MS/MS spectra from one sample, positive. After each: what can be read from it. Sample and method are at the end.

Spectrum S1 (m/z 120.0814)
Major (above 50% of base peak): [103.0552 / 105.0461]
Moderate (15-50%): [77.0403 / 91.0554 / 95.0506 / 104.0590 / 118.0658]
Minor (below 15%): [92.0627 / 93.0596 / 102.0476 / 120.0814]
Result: Precursor loses NH3 to 103.0552. Low-mass fragments fit 118.0658 C8H8N+. It comes off at 1.1 min.

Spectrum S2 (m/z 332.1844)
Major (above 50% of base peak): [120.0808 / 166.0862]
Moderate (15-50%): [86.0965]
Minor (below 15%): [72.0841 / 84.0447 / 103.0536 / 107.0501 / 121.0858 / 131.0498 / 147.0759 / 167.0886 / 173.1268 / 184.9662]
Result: Low-mass fragments fit 86.0965 C5H12N+, 84.0447 C4H6NO+. Often a marker: 86.0965 (leucine or isoleucine immonium); isomers are possible. Candidate ion formulas, none certain: C19H26NO4+, score 0.37. It comes off at 1.3 min.

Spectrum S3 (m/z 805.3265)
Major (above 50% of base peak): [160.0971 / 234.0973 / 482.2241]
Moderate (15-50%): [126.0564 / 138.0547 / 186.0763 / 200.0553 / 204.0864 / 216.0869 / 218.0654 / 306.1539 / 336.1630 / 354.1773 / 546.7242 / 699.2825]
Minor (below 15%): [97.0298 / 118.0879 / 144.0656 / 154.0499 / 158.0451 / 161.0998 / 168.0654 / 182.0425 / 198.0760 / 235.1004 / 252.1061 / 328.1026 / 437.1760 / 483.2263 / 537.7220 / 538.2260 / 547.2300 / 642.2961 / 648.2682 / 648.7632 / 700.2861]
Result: Low-mass fragments fit 160.0971 C7H14NO3+, 158.0451 C6H8NO4+, 144.0656 C6H10NO3+. It comes off at 2.6 min.

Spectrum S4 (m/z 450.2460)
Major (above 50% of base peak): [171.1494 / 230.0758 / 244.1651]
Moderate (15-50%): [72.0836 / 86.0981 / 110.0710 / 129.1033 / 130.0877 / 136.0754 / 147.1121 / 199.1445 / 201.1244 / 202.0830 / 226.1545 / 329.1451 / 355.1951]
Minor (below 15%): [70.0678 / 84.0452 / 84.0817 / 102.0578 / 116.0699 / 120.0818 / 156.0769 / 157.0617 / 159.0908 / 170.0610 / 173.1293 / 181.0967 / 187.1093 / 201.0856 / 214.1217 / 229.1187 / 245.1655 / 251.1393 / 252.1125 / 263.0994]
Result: Low-mass fragments fit 173.1293 C8H17N2O2+, 171.1494 C9H19N2O+, 157.0617 C6H9N2O3+, 156.0769 C6H10N3O2+. It comes off at 2.9 min.

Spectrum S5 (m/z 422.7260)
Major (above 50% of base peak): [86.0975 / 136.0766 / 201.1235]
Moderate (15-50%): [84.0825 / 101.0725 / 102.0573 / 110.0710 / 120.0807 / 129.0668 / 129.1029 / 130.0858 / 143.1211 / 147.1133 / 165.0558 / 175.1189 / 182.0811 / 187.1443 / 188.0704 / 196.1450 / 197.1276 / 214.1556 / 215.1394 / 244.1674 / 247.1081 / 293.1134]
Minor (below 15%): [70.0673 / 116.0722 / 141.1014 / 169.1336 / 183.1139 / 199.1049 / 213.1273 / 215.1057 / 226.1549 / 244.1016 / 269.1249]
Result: Low-mass fragments fit 169.1336 C9H17N2O+, 147.1133 C6H15N2O2+, 136.0766 C8H10NO+, 129.1029 C6H13N2O+, 129.0668 C5H9N2O2+, 110.0710 C5H8N3+. Often a marker: 136.0766 (tyrosine immonium), 110.0710 (histidine immonium); isomers are possible. It comes off at 3.2 min.

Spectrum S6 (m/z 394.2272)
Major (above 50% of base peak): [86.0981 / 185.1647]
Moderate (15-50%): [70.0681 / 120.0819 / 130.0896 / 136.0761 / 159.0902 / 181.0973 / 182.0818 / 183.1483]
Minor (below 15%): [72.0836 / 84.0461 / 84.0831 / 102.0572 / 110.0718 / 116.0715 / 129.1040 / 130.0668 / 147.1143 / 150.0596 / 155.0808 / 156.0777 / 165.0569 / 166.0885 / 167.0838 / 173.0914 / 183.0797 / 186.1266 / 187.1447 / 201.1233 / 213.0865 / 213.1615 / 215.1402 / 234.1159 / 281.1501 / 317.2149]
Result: Low-mass fragments fit 136.0761 C8H10NO+, 116.0715 C5H10NO2+, 110.0718 C5H8N3+. Often a marker: 136.0761 (tyrosine immonium); isomers are possible. It comes off at 3.2 min.

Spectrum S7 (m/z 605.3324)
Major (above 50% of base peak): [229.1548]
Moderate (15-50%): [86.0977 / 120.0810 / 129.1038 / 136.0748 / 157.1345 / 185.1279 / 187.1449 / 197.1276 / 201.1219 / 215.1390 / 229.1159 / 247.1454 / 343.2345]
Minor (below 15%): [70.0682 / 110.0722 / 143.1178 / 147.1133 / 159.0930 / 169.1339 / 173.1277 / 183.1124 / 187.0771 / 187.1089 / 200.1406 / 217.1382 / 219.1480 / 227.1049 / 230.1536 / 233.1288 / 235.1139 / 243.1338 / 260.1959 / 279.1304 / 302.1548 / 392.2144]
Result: Low-mass fragments fit 169.1339 C9H17N2O+, 157.1345 C8H17N2O+, 147.1133 C6H15N2O2+. It comes off at 3.9 min.

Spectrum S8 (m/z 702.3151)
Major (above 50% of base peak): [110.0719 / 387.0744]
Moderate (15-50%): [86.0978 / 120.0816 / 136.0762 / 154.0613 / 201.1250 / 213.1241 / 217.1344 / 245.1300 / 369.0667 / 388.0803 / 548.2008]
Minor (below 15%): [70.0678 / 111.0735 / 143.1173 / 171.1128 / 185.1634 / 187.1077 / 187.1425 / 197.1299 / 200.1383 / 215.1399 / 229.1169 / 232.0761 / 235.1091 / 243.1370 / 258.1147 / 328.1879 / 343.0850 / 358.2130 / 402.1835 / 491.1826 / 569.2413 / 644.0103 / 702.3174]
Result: Low-mass fragments fit 154.0613 C6H8N3O2+, 136.0762 C8H10NO+, 110.0719 C5H8N3+. Often a marker: 136.0762 (tyrosine immonium), 110.0719 (histidine immonium); isomers are possible. It comes off at 4.1 min.

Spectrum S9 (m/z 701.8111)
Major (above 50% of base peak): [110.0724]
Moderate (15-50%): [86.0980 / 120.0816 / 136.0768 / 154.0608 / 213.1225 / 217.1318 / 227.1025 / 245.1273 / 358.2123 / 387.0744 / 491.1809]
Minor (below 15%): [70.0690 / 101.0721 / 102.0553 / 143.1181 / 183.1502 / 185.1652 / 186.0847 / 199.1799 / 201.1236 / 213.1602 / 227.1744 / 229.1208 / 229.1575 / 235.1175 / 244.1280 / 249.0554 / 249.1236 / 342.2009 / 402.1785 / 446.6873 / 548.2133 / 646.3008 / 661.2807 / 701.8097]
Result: Low-mass fragments fit 143.1181 C7H15N2O+, 102.0553 C4H8NO2+. It comes off at 4.1 min.

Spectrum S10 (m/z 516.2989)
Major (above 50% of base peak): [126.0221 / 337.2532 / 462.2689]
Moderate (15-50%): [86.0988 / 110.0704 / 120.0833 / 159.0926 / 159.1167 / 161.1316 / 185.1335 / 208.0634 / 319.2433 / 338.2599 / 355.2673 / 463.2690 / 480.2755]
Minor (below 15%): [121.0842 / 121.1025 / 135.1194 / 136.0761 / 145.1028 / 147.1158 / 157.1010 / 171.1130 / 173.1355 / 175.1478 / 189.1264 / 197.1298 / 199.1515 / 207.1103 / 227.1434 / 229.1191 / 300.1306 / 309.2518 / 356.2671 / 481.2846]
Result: [M+H]+ of C26H45NO7S; probably taurohyocholic acid, CC(CCC(=O)NCCS(=O)(=O)O)C1CCC2C3C(O)C(O)C4CC(O)CCC4(C)C3CCC12C or a near isomer. Likely class: Steroids and steroid derivatives. It comes off at 4.4 min.
Annotated peaks: 121.1025 C9H13+; 126.0221 C2H8NO3S+; 136.0761 C8H10NO+; 157.1010 C12H13+; 159.1167 C12H15+; 173.1355 C10H21S+; 175.1478 C13H19+; 185.1335 C14H17+; 199.1515 C12H23S+; 208.0634 C7H14NO4S+; 227.1434 C16H19O+; 319.2433 C24H31+ loss of C2H15NO7S; 337.2532 C24H33O+ loss of C2H13NO6S; 355.2673 C21H39O2S+ loss of C5H7NO5; 462.2689 C26H40NO4S+ loss of 3 H2O
Structure candidates for C26H45NO7S [M+H]+, most likely first: taurohyocholic acid, CC(CCC(=O)NCCS(=O)(=O)O)C1CCC2C3C(O)C(O)C4CC(O)CCC4(C)C3CCC12C: 0.29; CC(CCC(=O)NCCS(=O)(=O)O)C1CCC2C3(O)CCC4CC(O)CCC4(C)C3CC(O)C12C: 0.12; CC(CCC(=O)NCCS(=O)(=O)O)C1CCC2C3C(O)CC4CC(O)CCC4(C)C3(O)CCC12C: 0.04; not listed: 0.55

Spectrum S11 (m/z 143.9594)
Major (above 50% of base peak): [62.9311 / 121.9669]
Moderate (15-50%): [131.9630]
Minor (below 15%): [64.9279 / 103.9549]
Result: Reads as inorganic or metal-containing ion. It comes off at 12.1 min.

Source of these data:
Species: Mus musculus
Acquired on: maXis
Preparation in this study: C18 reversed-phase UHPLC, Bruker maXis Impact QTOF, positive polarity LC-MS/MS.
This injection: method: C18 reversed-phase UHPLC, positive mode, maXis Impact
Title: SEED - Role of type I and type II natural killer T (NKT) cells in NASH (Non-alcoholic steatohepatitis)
